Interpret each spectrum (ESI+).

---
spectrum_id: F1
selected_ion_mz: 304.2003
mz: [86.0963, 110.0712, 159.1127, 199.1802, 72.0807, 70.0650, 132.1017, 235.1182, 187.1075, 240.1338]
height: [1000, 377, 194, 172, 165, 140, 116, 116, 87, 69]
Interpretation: Low-mass fragments fit 159.1127 C7H15N2O2+, 132.1017 C6H14NO2+, 110.0712 C5H8N3+, 86.0963 C5H12N+, 72.0807 C4H10N+, 70.0650 C4H8N+. Formula: undetermined. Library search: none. Eluted at 181 s.

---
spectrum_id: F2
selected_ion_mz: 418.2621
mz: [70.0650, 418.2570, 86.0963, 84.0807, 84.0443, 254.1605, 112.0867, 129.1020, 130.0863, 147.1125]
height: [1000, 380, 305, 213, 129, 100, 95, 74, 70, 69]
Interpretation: Low-mass fragments fit 147.1125 C6H15N2O2+, 130.0863 C6H12NO2+, 129.1020 C6H13N2O+, 112.0867 C5H10N3+, 86.0963 C5H12N+, 84.0807 C5H10N+, 84.0443 C4H6NO+, 70.0650 C4H8N+. Formula: undetermined. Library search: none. Eluted at 181 s.

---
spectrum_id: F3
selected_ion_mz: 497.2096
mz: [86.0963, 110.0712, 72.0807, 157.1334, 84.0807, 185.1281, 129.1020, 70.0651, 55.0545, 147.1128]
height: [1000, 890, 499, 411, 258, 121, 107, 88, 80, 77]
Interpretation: Low-mass fragments fit 157.1334 C8H17N2O+, 147.1128 C6H15N2O2+, 129.1020 C6H13N2O+, 110.0712 C5H8N3+, 86.0963 C5H12N+, 84.0807 C5H10N+, 72.0807 C4H10N+, 70.0651 C4H8N+, 55.0545 C4H7+. Formula: undetermined. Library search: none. Eluted at 182 s.

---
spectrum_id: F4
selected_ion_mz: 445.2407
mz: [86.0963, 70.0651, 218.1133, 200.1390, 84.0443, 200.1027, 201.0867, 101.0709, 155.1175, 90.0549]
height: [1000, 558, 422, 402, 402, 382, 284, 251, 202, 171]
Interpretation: Ion C18H33N6O7+, likely [M+H]+ of C18H32N6O7; structure open. A better scan would help confirm this. (p = 0.84). Eluted at 182 s.
Peak formulas, by exact mass: 218.1133: C8H16N3O4+ | 201.0867: C8H13N2O4+ | 200.1390: C9H18N3O2+ | 200.1027: C8H14N3O3+ | 155.1175: C8H15N2O+ | 101.0709: C4H9N2O+ | 90.0549: C3H8NO2+ | 86.0963: C5H12N+ | 84.0443: C4H6NO+ | 70.0651: C4H8N+

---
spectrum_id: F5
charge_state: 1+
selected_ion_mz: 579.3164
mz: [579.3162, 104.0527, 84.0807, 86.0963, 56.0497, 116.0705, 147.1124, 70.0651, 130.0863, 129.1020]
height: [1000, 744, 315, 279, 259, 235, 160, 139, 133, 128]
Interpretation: Low-mass fragments fit 147.1124 C6H15N2O2+, 130.0863 C6H12NO2+, 129.1020 C6H13N2O+, 116.0705 C5H10NO2+, 86.0963 C5H12N+, 84.0807 C5H10N+, 70.0651 C4H8N+, 56.0497 C3H6N+. Formula: undetermined. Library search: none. Eluted at 184 s.

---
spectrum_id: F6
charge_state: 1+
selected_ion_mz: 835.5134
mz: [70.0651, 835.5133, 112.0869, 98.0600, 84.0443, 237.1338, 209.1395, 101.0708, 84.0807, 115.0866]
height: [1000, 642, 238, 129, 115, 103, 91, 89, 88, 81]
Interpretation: Low-mass fragments fit 115.0866 C5H11N2O+, 112.0869 C5H10N3+, 101.0708 C4H9N2O+, 98.0600 C5H8NO+, 84.0807 C5H10N+, 84.0443 C4H6NO+, 70.0651 C4H8N+. Formula: undetermined. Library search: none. Eluted at 184 s.

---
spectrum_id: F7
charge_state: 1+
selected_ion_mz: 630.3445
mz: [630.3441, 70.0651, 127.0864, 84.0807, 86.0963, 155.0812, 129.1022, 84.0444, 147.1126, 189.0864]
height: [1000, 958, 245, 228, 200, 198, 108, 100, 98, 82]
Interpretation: Ion C27H48N7O10+, likely [M+H]+ of C27H47N7O10; structure open. Likely class: Polypeptides. (p = 0.81). Eluted at 185 s.
Peak formulas, by exact mass: 630.3441: precursor | 189.0864: C7H13N2O4+ | 155.0812: C7H11N2O2+ | 147.1126: C6H15N2O2+ | 129.1022: C6H13N2O+ | 127.0864: C6H11N2O+ | 86.0963: C5H12N+ | 84.0807: C5H10N+ | 84.0444: C4H6NO+ | 70.0651: C4H8N+

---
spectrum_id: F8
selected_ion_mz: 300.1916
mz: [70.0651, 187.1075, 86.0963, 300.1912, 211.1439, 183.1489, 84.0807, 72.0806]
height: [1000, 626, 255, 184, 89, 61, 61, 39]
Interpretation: Ion C14H26N3O4+, likely [M+H]+ of C14H25N3O4; structure open. Likely class: Carboxylic acids and derivatives. (p = 1.00). Eluted at 185 s.
Peak formulas, by exact mass: 300.1912: precursor | 211.1439: C11H19N2O2+ loss of C3H7NO2 | 187.1075: C8H15N2O3+ | 183.1489: C10H19N2O+ | 86.0963: C5H12N+ | 84.0807: C5H10N+ | 70.0651: C4H8N+
Possible structures for C14H25N3O4 [M+H]+ (probability): Ile-Pro-Ala, CCC(C)C(N)C(=O)N1CCCC1C(=O)NC(C)C(=O)O 16% | Leu-Pro-Ala, CC(C)CC(N)C(=O)N1CCCC1C(=O)NC(C)C(=O)O 11% | not listed 73%

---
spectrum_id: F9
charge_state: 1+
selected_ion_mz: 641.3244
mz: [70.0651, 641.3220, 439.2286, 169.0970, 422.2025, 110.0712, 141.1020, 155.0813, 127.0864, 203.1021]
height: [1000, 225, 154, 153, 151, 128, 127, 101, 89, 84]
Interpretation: Ion formula probably C27H45N8O10+. Another ion of the same compound would help confirm this. (p = 0.73). Eluted at 188 s.
Peak formulas, by exact mass: 641.3220: precursor | 203.1021: C8H15N2O4+ | 169.0970: C8H13N2O2+ | 155.0813: C7H11N2O2+ | 141.1020: C7H13N2O+ | 127.0864: C6H11N2O+ | 110.0712: C5H8N3+ | 70.0651: C4H8N+

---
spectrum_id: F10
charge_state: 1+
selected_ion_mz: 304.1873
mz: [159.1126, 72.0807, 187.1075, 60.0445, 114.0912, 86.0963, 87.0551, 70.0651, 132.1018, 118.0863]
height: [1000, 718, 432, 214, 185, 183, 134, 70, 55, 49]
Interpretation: [M+H]+ of C13H25N3O5; a weak lead is Ser-Val-Val, CC(C)C(NC(=O)C(NC(=O)C(N)CO)C(C)C)C(=O)O or something close to it. (p = 0.56). Eluted at 188 s.
Peak formulas, by exact mass: 187.1075: C8H15N2O3+ | 159.1126: C7H15N2O2+ | 132.1018: C6H14NO2+ | 118.0863: C5H12NO2+ | 114.0912: C6H12NO+ | 87.0551: C3H7N2O+ | 86.0963: C5H12N+ | 72.0807: C4H10N+ | 70.0651: C4H8N+ | 60.0445: C2H6NO+
Possible structures for C13H25N3O5 [M+H]+ (probability): Ser-Val-Val, CC(C)C(NC(=O)C(NC(=O)C(N)CO)C(C)C)C(=O)O 56% | not listed 44%

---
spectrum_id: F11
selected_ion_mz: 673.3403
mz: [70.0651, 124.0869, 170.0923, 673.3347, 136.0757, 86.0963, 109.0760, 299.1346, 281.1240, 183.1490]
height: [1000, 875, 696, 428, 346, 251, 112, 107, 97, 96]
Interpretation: Ion formula probably C32H46N7O9+. What was isolated is the M+1 isotope of that ion. (p = 0.61). Eluted at 195 s.

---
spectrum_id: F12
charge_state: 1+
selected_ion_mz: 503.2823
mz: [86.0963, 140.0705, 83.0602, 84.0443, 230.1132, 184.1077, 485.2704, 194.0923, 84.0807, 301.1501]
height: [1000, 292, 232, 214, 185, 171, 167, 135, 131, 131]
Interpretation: Ion C21H39N6O8+, likely [M+H]+ of C21H38N6O8; structure open. (p = 0.79). Eluted at 198 s.
Peak formulas, by exact mass: 485.2704: C21H37N6O7+ loss of H2O | 301.1501: C12H21N4O5+ | 230.1132: C9H16N3O4+ | 194.0923: C9H12N3O2+ | 184.1077: C8H14N3O2+ | 140.0705: C7H10NO2+ | 86.0963: C5H12N+ | 84.0807: C5H10N+ | 84.0443: C4H6NO+ | 83.0602: C4H7N2+
Possible structures for C21H38N6O8 [M+H]+ (probability): CC(C)CC(NC(=O)C(C)NC(=O)C(NC(=O)C(N)CCC(N)=O)C(C)O)C(=O)NC(C)C(=O)O (in silico) 12% | not listed 88%

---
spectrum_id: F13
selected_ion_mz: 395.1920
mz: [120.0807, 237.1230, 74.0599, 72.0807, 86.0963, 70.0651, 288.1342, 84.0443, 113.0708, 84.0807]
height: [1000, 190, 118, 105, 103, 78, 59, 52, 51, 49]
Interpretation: Ranked ion formulas (unconfirmed): C18H27N4O6+, score 0.73. The first would be C18H26N4O6 as [M+H]+. If C18H27N4O6+: fragments: 288.1342 C15H18N3O3+, 237.1230 C12H17N2O3+, 120.0807 C8H10N+, 113.0708 C5H9N2O+, 86.0963 C5H12N+, 84.0807 C5H10N+, 84.0443 C4H6NO+, 74.0599 C3H8NO+, 72.0807 C4H10N+, 70.0651 C4H8N+. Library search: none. Eluted at 199 s.

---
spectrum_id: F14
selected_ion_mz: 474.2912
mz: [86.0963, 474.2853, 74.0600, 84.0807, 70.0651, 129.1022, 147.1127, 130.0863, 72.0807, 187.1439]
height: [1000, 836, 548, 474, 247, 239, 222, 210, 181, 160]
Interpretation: Ranked ion formulas (unconfirmed): C21H40N5O7+, score 0.60. The first would be C21H39N5O7 as [M+H]+. If C21H40N5O7+: peaks explained: 187.1439 C9H19N2O2+, 147.1127 C6H15N2O2+, 130.0863 C6H12NO2+, 129.1022 C6H13N2O+, 86.0963 C5H12N+, 84.0807 C5H10N+, 74.0600 C3H8NO+, 72.0807 C4H10N+, 70.0651 C4H8N+. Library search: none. Eluted at 200 s.

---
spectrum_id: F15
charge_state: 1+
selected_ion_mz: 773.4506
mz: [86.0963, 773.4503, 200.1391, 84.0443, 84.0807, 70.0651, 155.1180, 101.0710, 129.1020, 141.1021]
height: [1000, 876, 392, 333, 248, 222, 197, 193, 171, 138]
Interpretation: Ion formula probably C33H61N10O11+. (p = 0.61). Eluted at 201 s.
Peak formulas, by exact mass: 773.4503: precursor | 200.1391: C9H18N3O2+ | 155.1180: C8H15N2O+ | 141.1021: C7H13N2O+ | 129.1020: C6H13N2O+ | 101.0710: C4H9N2O+ | 86.0963: C5H12N+ | 84.0807: C5H10N+ | 84.0443: C4H6NO+ | 70.0651: C4H8N+

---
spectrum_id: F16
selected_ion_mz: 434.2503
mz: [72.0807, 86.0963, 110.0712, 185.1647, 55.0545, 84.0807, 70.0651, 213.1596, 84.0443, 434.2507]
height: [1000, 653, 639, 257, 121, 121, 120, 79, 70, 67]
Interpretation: Low-mass fragments fit 110.0712 C5H8N3+, 86.0963 C5H12N+, 84.0807 C5H10N+, 84.0443 C4H6NO+, 72.0807 C4H10N+, 70.0651 C4H8N+, 55.0545 C4H7+. Formula: undetermined. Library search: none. Eluted at 201 s.

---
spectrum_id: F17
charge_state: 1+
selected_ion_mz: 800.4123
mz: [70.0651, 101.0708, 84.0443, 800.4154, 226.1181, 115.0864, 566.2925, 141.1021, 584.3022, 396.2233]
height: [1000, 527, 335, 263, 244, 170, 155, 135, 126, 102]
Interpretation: Ion formula probably C34H58N9O13+. (p = 0.59). Eluted at 205 s.
Peak formulas, by exact mass: 800.4154: precursor | 226.1181: C10H16N3O3+ | 141.1021: C7H13N2O+ | 115.0864: C5H11N2O+ | 101.0708: C4H9N2O+ | 84.0443: C4H6NO+ | 70.0651: C4H8N+

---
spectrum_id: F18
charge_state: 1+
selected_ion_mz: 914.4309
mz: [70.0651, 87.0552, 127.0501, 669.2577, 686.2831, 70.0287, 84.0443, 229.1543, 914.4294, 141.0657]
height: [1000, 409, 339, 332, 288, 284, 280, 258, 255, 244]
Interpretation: Low-mass fragments fit 141.0657 C6H9N2O2+, 127.0501 C5H7N2O2+, 87.0552 C3H7N2O+, 84.0443 C4H6NO+, 70.0651 C4H8N+, 70.0287 C3H4NO+. Formula: undetermined. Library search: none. Eluted at 207 s.

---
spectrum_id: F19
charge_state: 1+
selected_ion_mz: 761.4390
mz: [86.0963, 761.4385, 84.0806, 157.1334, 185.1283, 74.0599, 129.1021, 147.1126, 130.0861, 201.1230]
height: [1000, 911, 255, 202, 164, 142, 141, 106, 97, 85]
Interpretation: Low-mass fragments fit 157.1334 C8H17N2O+, 147.1126 C6H15N2O2+, 130.0861 C6H12NO2+, 129.1021 C6H13N2O+, 86.0963 C5H12N+, 84.0806 C5H10N+, 74.0599 C3H8NO+. Formula: undetermined. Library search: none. Eluted at 207 s.

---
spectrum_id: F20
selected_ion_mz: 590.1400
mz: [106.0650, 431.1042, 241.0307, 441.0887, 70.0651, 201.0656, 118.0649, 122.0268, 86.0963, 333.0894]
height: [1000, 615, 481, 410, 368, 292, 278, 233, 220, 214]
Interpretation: Ion C22H32N5O8S3+, likely [M+H]+ of C22H31N5O8S3; structure open. (p = 0.87). Eluted at 207 s.
Peak formulas, by exact mass: 441.0887: C17H21N4O6S2+ | 431.1042: C16H23N4O6S2+ | 122.0268: C3H8NO2S+ | 118.0649: C8H8N+ | 106.0650: C7H8N+ | 86.0963: C5H12N+ | 70.0651: C4H8N+
Possible structures for C22H31N5O8S3 [M+H]+ (probability): CC1(C)SC(C(NC(=O)C(N)c2ccccc2)C(=O)NC(CSSCC(N)C(=O)O)C(=O)O)NC1C(=O)O (in silico) 23% | not listed 77%

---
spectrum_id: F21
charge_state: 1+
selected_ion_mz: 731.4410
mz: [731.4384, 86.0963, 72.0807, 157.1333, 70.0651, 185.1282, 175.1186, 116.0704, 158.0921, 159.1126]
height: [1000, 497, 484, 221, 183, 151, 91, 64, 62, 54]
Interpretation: Ion formula probably C31H59N10O10+. (p = 0.65). Eluted at 207 s.
Peak formulas, by exact mass: 731.4384: precursor | 185.1282: C9H17N2O2+ | 175.1186: C6H15N4O2+ | 159.1126: C7H15N2O2+ | 158.0921: C6H12N3O2+ | 157.1333: C8H17N2O+ | 116.0704: C5H10NO2+ | 86.0963: C5H12N+ | 72.0807: C4H10N+ | 70.0651: C4H8N+

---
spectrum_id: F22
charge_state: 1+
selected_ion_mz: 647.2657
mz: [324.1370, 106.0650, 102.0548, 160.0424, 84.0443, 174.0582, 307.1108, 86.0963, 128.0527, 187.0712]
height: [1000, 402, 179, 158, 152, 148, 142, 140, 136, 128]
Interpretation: Ion formula probably C30H43N6O6S2+. Likely class: Carboxylic acids and derivatives. (p = 0.86). Eluted at 207 s.
Peak formulas, by exact mass: 187.0712: C7H11N2O4+ | 174.0582: C7H12NO2S+ | 160.0424: C6H10NO2S+ | 128.0527: C6H10NS+ | 106.0650: C7H8N+ | 102.0548: C4H8NO2+ | 86.0963: C5H12N+ | 84.0443: C4H6NO+

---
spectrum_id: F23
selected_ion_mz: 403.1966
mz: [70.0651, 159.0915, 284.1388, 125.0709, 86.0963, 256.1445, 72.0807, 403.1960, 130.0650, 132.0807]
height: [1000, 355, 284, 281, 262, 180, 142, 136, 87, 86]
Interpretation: [M+H]+ of C20H26N4O5; probably CC(O)C(NC(=O)C(Cc1c[nH]c2ccccc12)NC(=O)C1CCCN1)C(=O)O or a near isomer. (p = 0.76). Eluted at 208 s.
Peak formulas, by exact mass: 403.1960: precursor | 284.1388: C16H18N3O2+ | 256.1445: C15H18N3O+ | 159.0915: C10H11N2+ | 132.0807: C9H10N+ | 130.0650: C9H8N+ | 125.0709: C6H9N2O+ | 86.0963: C5H12N+ | 72.0807: C4H10N+ | 70.0651: C4H8N+
Possible structures for C20H26N4O5 [M+H]+ (probability): CC(O)C(NC(=O)C(Cc1c[nH]c2ccccc12)NC(=O)C1CCCN1)C(=O)O 76% | not listed 24%

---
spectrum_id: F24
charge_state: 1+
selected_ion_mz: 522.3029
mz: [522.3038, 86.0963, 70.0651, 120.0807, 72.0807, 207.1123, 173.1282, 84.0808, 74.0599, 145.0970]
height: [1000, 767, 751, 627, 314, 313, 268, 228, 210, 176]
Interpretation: Low-mass fragments fit 173.1282 C8H17N2O2+, 145.0970 C6H13N2O2+, 120.0807 C8H10N+, 86.0963 C5H12N+, 84.0808 C5H10N+, 74.0599 C3H8NO+, 72.0807 C4H10N+, 70.0651 C4H8N+. Formula: undetermined. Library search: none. Eluted at 208 s.

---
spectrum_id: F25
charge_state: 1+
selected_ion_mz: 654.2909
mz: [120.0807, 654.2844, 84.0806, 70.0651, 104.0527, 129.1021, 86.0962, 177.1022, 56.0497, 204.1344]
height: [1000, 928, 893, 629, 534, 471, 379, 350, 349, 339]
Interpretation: Low-mass fragments fit 129.1021 C6H13N2O+, 120.0807 C8H10N+, 86.0962 C5H12N+, 84.0806 C5H10N+, 70.0651 C4H8N+, 56.0497 C3H6N+. Formula: undetermined. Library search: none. Eluted at 208 s.

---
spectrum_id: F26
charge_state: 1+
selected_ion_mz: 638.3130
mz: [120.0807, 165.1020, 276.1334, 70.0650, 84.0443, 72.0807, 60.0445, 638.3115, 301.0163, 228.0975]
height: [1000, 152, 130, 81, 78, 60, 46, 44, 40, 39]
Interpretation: Low-mass fragments fit 165.1020 C9H13N2O+, 120.0807 C8H10N+, 84.0443 C4H6NO+, 72.0807 C4H10N+, 70.0650 C4H8N+. Ranked ion formulas (unconfirmed): C27H48N3O14+, score 0.13. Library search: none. Eluted at 209 s.

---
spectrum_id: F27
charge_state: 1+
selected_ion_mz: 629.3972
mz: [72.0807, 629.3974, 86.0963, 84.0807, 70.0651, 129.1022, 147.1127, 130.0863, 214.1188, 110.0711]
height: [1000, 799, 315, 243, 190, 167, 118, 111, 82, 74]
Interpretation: Ion formula probably C28H53N8O8+. (p = 0.77). Eluted at 209 s.
Peak formulas, by exact mass: 629.3974: precursor | 214.1188: C9H16N3O3+ | 147.1127: C6H15N2O2+ | 130.0863: C6H12NO2+ | 129.1022: C6H13N2O+ | 110.0711: C5H8N3+ | 86.0963: C5H12N+ | 84.0807: C5H10N+ | 72.0807: C4H10N+ | 70.0651: C4H8N+

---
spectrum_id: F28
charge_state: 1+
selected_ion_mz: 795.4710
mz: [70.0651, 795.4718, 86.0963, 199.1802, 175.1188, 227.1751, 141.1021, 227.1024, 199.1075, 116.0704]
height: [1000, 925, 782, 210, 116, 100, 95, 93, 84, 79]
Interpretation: Ion C36H63N10O10+, likely [M+H]+ of C36H62N10O10; structure open. A better scan would help confirm this. (p = 0.71). Eluted at 210 s.
Peak formulas, by exact mass: 795.4718: precursor | 227.1751: C12H23N2O2+ | 227.1024: C10H15N2O4+ | 199.1802: C11H23N2O+ | 199.1075: C9H15N2O3+ | 175.1188: C6H15N4O2+ | 141.1021: C7H13N2O+ | 116.0704: C5H10NO2+ | 86.0963: C5H12N+ | 70.0651: C4H8N+

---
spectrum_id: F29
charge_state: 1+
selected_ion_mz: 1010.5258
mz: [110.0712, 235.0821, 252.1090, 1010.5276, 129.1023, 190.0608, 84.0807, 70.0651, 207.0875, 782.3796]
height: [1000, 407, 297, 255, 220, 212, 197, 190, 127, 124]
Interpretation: Low-mass fragments fit 129.1023 C6H13N2O+, 110.0712 C5H8N3+, 84.0807 C5H10N+, 70.0651 C4H8N+. Formula: undetermined. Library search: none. Eluted at 211 s.

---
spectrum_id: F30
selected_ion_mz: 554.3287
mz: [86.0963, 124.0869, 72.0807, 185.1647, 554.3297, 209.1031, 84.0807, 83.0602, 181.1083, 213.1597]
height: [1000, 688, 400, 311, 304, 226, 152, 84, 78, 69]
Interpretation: Low-mass fragments fit 124.0869 C6H10N3+, 86.0963 C5H12N+, 84.0807 C5H10N+, 83.0602 C4H7N2+, 72.0807 C4H10N+. Formula: undetermined. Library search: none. Eluted at 211 s.

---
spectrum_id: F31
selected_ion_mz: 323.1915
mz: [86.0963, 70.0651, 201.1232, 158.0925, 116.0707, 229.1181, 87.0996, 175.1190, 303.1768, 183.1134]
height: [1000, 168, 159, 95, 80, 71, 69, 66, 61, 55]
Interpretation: Low-mass fragments fit 158.0925 C6H12N3O2+, 116.0707 C5H10NO2+, 86.0963 C5H12N+, 70.0651 C4H8N+. Ranked ion formulas (unconfirmed): C12H27N4O6+, score 0.23. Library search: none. Eluted at 212 s.

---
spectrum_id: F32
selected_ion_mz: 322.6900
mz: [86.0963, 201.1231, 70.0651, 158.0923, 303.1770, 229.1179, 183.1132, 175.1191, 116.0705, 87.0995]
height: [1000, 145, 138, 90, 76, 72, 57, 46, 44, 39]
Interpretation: Low-mass fragments fit 86.0963 C5H12N+, 70.0651 C4H8N+. Formula: undetermined. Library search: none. Eluted at 212 s.

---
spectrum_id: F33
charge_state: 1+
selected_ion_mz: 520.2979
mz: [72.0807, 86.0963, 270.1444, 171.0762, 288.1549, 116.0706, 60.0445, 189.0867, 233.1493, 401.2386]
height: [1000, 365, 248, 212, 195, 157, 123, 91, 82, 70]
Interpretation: [M+H]+ of C22H41N5O9; a weak lead is Seryl-Threonyl-Valyl-Leucyl-Threonine, CC(C)CC(NC(=O)C(NC(=O)C(NC(=O)C(N)CO)C(C)O)C(C)C)C(=O)NC(C(=O)O)C(C)O or something close to it. Likely class: Carboxylic acids and derivatives. (p = 0.51). Eluted at 212 s.
Peak formulas, by exact mass: 401.2386: C18H33N4O6+ | 288.1549: C12H22N3O5+ | 270.1444: C12H20N3O4+ | 233.1493: C10H21N2O4+ | 189.0867: C7H13N2O4+ | 171.0762: C7H11N2O3+ | 116.0706: C5H10NO2+ | 86.0963: C5H12N+ | 72.0807: C4H10N+ | 60.0445: C2H6NO+
Possible structures for C22H41N5O9 [M+H]+ (probability): Seryl-Threonyl-Valyl-Leucyl-Threonine, CC(C)CC(NC(=O)C(NC(=O)C(NC(=O)C(N)CO)C(C)O)C(C)C)C(=O)NC(C(=O)O)C(C)O 51% | not listed 49%

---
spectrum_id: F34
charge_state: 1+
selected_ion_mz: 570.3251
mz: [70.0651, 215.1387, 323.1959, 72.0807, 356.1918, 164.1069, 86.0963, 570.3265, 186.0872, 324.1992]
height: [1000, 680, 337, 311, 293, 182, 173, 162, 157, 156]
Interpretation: Ion C25H44N7O8+, likely [M+H]+ of C25H43N7O8; structure open. Likely class: Polypeptides. A better scan would help confirm this. (p = 0.85). Eluted at 214 s.
Peak formulas, by exact mass: 570.3265: precursor | 356.1918: C15H26N5O5+ | 323.1959: C17H27N2O4+ | 215.1387: C10H19N2O3+ | 186.0872: C7H12N3O3+ | 164.1069: C10H14NO+ | 86.0963: C5H12N+ | 72.0807: C4H10N+ | 70.0651: C4H8N+

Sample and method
Sample origin: Mus musculus
Mass spectrometer: Q Exactive
Preparation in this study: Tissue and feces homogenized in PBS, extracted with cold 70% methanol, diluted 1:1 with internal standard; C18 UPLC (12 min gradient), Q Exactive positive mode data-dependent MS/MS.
Extract: 70% methanol
Material: cecum
Project: BAAT knockout mouse metabolome
